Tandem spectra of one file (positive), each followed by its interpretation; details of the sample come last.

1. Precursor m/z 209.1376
m/z: 103.0769 | I: 1.00 | assignment: C5H11O2+; m/z: 89.0612 | I: 0.55 | assignment: C4H9O2+; m/z: 133.0877 | I: 0.17; m/z: 89.0555 | I: 0.09; m/z: 209.1395 | I: 0.08 | assignment: C9H21O5+ (precursor); m/z: 95.0502 | I: 0.05 | assignment: C6H7O+; m/z: 126.0340 | I: 0.05; m/z: 153.0934 | I: 0.05; m/z: 131.0006 | I: 0.05; m/z: 81.0712 | I: 0.05 | assignment: C6H9+; m/z: 192.1912 | I: 0.05; m/z: 94.9443 | I: 0.04
Interpretation: [M+H]+ of C9H20O5; best candidate, uncertain: COCCOCCOCCOCCO. Class: Organooxygen compounds. (p = 0.63). Observed at 5 s.
Structure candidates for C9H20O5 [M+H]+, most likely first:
COCCOCCOCCOCCO, p=63%
something else, p=37%

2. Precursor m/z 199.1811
m/z: 199.1805 | I: 1.00 | assignment: C11H23N2O+ (precursor); m/z: 100.0760 | I: 0.78 | assignment: C5H10NO+ (C6H13N lost); m/z: 155.0703 | I: 0.39; m/z: 114.0565 | I: 0.26; m/z: 83.0870 | I: 0.17 | assignment: C6H11+; m/z: 111.0456 | I: 0.15; m/z: 111.1178 | I: 0.09 | assignment: C8H15+ (C3H8N2O lost); m/z: 83.0502 | I: 0.08 | assignment: C5H7O+; m/z: 75.1009 | I: 0.06; m/z: 95.0864 | I: 0.04 | assignment: C7H11+; m/z: 113.0604 | I: 0.04; m/z: 97.1027 | I: 0.04 | assignment: C7H13+; m/z: 127.0768 | I: 0.04; m/z: 178.1464 | I: 0.04
Interpretation: Best ion formula, uncertain: C11H23N2O+. This scan alone may not settle the call. (p = 0.70). Observed at 4 s.

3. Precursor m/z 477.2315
m/z: 155.0703 | I: 1.00; m/z: 173.0832 | I: 0.24; m/z: 217.1098 | I: 0.15 | assignment: C10H17O5+; m/z: 111.0454 | I: 0.15 | assignment: C6H7O2+; m/z: 426.1994 | I: 0.04; m/z: 217.9303 | I: 0.04; m/z: 156.0758 | I: 0.04; m/z: 83.0498 | I: 0.03; m/z: 148.8602 | I: 0.03
Interpretation: Likely formula C22H36O11 ([M+H]+, ion C22H37O11+). (p = 0.76). Observed at 9 s.
Structure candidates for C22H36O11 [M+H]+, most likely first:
O=C1CCCCC(=O)OCCOCCOC(=O)CCCCC(=O)OCCOCCOCCO1 (in silico), p=20%
something else, p=80%

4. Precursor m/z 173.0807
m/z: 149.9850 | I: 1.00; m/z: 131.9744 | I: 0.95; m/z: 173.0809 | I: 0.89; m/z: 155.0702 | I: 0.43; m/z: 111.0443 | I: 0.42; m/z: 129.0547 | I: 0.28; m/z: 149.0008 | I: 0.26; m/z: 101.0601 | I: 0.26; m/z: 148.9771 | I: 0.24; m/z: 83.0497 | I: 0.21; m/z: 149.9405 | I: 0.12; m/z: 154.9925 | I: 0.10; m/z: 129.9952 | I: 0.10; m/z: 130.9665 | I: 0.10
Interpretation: Ion formula C8H13O4+; adduct and structure open. May be an in-source fragment. Observed at 9 s.

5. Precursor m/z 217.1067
m/z: 155.0724 | I: 1.00; m/z: 217.1070 | I: 0.67 | assignment: C10H17O5+ (precursor); m/z: 173.0808 | I: 0.63 | assignment: C8H13O4+ (C2H4O lost); m/z: 111.0443 | I: 0.42 | assignment: C6H7O2+; m/z: 129.0564 | I: 0.18 | assignment: C6H9O3+ (C4H8O2 lost); m/z: 83.0506 | I: 0.15 | assignment: C5H7O+; m/z: 156.0759 | I: 0.10; m/z: 101.0612 | I: 0.10 | assignment: C5H9O2+; m/z: 89.0612 | I: 0.08 | assignment: C4H9O2+; m/z: 199.0964 | I: 0.08 | assignment: C10H15O4+ (H2O lost); m/z: 174.0868 | I: 0.07; m/z: 87.0446 | I: 0.06 | assignment: C4H7O2+; m/z: 85.0663 | I: 0.05 | assignment: C5H9O+; m/z: 127.0770 | I: 0.05 | assignment: C7H11O2+ (C3H6O3 lost)
Interpretation: Ion formula C10H17O5+; adduct and structure open. (p = 0.99). Observed at 8 s.

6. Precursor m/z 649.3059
m/z: 155.0702 | I: 1.00; m/z: 217.1067 | I: 0.35 | assignment: C10H17O5+; m/z: 173.0809 | I: 0.24 | assignment: C8H13O4+; m/z: 649.3034 | I: 0.21 | assignment: C30H49O15+ (precursor); m/z: 111.0443 | I: 0.12 | assignment: C6H7O2+; m/z: 156.0756 | I: 0.11; m/z: 389.1864 | I: 0.06; m/z: 127.0768 | I: 0.04 | assignment: C7H11O2+; m/z: 83.0504 | I: 0.04; m/z: 433.2120 | I: 0.03; m/z: 129.0558 | I: 0.03; m/z: 605.2863 | I: 0.02; m/z: 199.0992 | I: 0.02
Interpretation: Best ion formula, uncertain: C30H49O15+. (p = 0.66). Observed at 9 s.
Structure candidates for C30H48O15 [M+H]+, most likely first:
O=C1CCCCC(=O)OCCOCCOC(=O)CCCCC(=O)OCCOCCOC(=O)CCCCC(=O)OCCOCCO1 (in silico), p=22%
something else, p=78%

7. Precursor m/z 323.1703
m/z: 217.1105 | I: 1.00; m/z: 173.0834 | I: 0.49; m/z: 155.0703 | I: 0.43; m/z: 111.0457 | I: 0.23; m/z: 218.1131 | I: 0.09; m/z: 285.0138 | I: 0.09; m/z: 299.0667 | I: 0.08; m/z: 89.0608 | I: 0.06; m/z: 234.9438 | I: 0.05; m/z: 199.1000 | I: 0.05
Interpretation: Ion formula C14H27O8+; adduct and structure open. Much of the strong signal is not assigned to this ion. Observed at 7 s.

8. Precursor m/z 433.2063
m/z: 155.0702 | I: 1.00; m/z: 433.2066 | I: 0.36 | assignment: C20H33O10+ (precursor); m/z: 173.0808 | I: 0.22 | assignment: C8H13O4+; m/z: 111.0443 | I: 0.16 | assignment: C6H7O2+; m/z: 217.1069 | I: 0.16 | assignment: C10H17O5+; m/z: 156.0735 | I: 0.10; m/z: 389.1803 | I: 0.08 | assignment: C18H29O9+ (C2H4O lost); m/z: 83.0497 | I: 0.07 | assignment: C5H7O+; m/z: 127.0754 | I: 0.04 | assignment: C7H11O2+; m/z: 129.0547 | I: 0.04; m/z: 261.1332 | I: 0.02; m/z: 199.0964 | I: 0.02; m/z: 174.0841 | I: 0.02; m/z: 218.1102 | I: 0.02
Interpretation: [M+H]+ of C20H32O10; best candidate, uncertain: 1,4,7,14,17,20-hexaoxacyclohexacosane-8,13,21,26-tetrone, O=C1CCCCC(=O)OCCOCCOC(=O)CCCCC(=O)OCCOCCO1. Class: Carboxylic acids and derivatives. (p = 0.67). Observed at 8 s.
Structure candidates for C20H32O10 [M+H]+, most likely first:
1,4,7,14,17,20-hexaoxacyclohexacosane-8,13,21,26-tetrone, O=C1CCCCC(=O)OCCOCCOC(=O)CCCCC(=O)OCCOCCO1, p=67%
something else, p=33%

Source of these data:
Sample origin: Homo sapiens
MS platform: Q Exactive
Study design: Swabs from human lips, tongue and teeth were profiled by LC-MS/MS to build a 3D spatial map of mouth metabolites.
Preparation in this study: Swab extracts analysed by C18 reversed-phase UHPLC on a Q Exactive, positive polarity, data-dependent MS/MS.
Material: mouth swab
Method: C18 RP-UHPLC, Q Exactive, positive mode
Project: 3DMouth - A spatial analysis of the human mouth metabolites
